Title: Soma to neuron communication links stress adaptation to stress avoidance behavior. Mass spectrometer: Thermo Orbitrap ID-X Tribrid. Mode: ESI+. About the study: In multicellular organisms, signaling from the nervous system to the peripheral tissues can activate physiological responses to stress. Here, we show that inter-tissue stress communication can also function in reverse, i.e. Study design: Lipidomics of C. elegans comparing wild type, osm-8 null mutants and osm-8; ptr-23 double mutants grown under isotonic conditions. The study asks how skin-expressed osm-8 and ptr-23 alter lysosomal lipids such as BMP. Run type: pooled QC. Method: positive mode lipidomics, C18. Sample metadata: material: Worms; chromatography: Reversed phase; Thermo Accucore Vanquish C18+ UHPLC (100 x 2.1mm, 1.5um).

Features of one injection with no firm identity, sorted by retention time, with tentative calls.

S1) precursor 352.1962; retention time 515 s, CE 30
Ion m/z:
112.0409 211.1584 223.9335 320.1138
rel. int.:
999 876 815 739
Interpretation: Tentative composition C15H30NO8+. This ion alone may not settle the call. Much of the strong signal is not assigned to this ion.

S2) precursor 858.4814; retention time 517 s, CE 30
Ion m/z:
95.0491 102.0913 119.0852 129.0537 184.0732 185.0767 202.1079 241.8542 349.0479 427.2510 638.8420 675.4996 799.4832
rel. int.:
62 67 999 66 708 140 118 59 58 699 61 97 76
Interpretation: By mass alone: 119.0852 C9H11+, 102.0913 C5H12NO+, 95.0491 C6H7O+. No formula scored well. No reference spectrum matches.

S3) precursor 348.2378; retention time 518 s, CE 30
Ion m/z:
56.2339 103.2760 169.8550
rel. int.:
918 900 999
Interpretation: Tentative composition C17H34NO6+. This ion alone may not settle the call. Much of the strong signal is not assigned to this ion. The spectrum may be mixed.

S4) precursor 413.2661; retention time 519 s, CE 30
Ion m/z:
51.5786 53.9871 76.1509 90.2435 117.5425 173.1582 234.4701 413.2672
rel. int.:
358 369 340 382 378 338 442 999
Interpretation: Tentative composition C24H38NaO4+. This scan alone may not settle the call. Much of the strong signal is not assigned to this ion.

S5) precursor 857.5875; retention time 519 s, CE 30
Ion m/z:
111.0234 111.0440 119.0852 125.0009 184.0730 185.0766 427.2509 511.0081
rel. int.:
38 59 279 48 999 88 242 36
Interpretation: [M+H]+ of PC 42:9, C50H82NO8P. The selected precursor is its M+1 isotope peak.

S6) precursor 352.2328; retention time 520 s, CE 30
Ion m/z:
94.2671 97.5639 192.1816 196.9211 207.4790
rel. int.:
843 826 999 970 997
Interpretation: Ion formula C16H34NO7+; adduct and structure open. This ion alone may not settle the call. Much of the strong signal is not assigned to this ion.

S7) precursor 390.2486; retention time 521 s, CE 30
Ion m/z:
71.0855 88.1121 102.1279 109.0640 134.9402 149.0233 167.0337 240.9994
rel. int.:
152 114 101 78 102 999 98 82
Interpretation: By mass alone: 102.1279 C6H16N+, 88.1121 C5H14N+, 71.0855 C5H11+. No formula scored well. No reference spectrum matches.

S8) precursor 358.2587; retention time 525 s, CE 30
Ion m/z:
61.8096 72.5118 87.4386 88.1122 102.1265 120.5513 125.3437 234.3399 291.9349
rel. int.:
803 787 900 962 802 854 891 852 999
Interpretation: Tentative composition C19H36NO5+. This ion alone may not settle the call. Much of the strong signal is not assigned to this ion. The spectrum may be mixed.

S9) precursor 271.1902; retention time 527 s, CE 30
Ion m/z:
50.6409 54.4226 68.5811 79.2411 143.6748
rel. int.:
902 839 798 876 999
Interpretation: Tentative composition C15H27O4+. This ion alone may not settle the call. Much of the strong signal is not assigned to this ion. The spectrum may be mixed.

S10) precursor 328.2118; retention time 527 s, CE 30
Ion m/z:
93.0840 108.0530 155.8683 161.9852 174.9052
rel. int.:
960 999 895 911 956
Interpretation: Tentative composition C17H30NO5+. This ion alone may not settle the call. Much of the strong signal is not assigned to this ion.

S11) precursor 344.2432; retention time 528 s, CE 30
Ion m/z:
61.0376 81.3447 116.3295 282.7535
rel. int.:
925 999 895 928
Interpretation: Tentative composition C18H34NO5+. This scan alone may not settle the call. Much of the strong signal is not assigned to this ion. The spectrum may be mixed.

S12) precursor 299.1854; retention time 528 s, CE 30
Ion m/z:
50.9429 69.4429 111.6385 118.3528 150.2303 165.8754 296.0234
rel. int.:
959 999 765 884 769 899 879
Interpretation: Tentative composition C16H27O5+. This ion alone may not settle the call. Much of the strong signal is not assigned to this ion.

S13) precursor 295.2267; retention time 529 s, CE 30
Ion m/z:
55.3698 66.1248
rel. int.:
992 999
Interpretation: Tentative composition C18H31O3+. This scan alone may not settle the call. Much of the strong signal is not assigned to this ion.

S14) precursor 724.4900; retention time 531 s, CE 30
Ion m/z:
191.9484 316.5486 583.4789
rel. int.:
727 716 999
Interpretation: Ion formula C40H71NO8P+; adduct and structure open. This scan alone may not settle the call. Much of the strong signal is not assigned to this ion.

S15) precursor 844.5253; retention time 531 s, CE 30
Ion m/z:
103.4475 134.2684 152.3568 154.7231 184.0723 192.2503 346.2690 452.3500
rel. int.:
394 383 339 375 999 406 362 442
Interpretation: Tentative composition C46H80KNO8P+. This ion alone may not settle the call. Much of the strong signal is not assigned to this ion.

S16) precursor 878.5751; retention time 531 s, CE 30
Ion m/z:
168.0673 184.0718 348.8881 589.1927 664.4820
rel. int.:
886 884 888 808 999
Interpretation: Tentative composition C45H85NO13P+. This scan alone may not settle the call. Much of the strong signal is not assigned to this ion.

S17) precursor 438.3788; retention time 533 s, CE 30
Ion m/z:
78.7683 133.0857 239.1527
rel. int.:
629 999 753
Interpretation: Ion C23H52NO6+, likely [M+NH4]+ of C23H48O6; structure open.

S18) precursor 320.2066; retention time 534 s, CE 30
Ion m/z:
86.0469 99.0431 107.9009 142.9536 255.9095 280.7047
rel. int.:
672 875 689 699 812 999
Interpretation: Tentative composition C15H30NO6+. This ion alone may not settle the call. Much of the strong signal is not assigned to this ion.

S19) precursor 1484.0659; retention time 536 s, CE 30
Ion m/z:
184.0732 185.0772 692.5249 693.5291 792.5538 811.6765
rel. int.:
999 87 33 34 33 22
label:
[C5H15NO4P+] - - - - -
Interpretation: Tentative composition C82H153N2O16P2+.

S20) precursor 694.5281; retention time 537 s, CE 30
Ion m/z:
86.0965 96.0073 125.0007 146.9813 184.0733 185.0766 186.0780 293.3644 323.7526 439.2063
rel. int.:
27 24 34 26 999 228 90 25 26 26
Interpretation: [M+H]+ of PC 29:0, C37H74NO8P. The selected precursor is its M+2 isotope peak.

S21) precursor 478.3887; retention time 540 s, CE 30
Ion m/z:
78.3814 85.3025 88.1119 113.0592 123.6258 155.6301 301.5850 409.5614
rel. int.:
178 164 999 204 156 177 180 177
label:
- - [C5H14N+] [C6H9O2+] - - - -
Interpretation: Tentative composition C29H52NO4+. This scan alone may not settle the call. The spectrum may be mixed.

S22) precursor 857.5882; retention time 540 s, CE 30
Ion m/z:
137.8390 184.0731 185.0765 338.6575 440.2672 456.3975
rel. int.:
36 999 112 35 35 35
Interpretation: [M+H]+ of PC 42:9, C50H82NO8P. The selected precursor is its M+1 isotope peak.

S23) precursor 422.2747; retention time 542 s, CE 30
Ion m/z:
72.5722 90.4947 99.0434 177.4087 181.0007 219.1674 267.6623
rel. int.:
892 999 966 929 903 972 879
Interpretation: Tentative composition C20H40NO8+. This ion alone may not settle the call. Much of the strong signal is not assigned to this ion.

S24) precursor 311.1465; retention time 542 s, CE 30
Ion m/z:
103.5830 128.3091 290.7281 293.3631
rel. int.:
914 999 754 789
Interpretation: Tentative composition C14H24NaO6+. This ion alone may not settle the call. Much of the strong signal is not assigned to this ion. The spectrum may be mixed.

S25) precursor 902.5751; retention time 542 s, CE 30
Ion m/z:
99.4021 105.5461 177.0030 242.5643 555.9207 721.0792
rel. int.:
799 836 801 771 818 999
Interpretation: Tentative composition C47H85NO13P+. This scan alone may not settle the call. Much of the strong signal is not assigned to this ion.
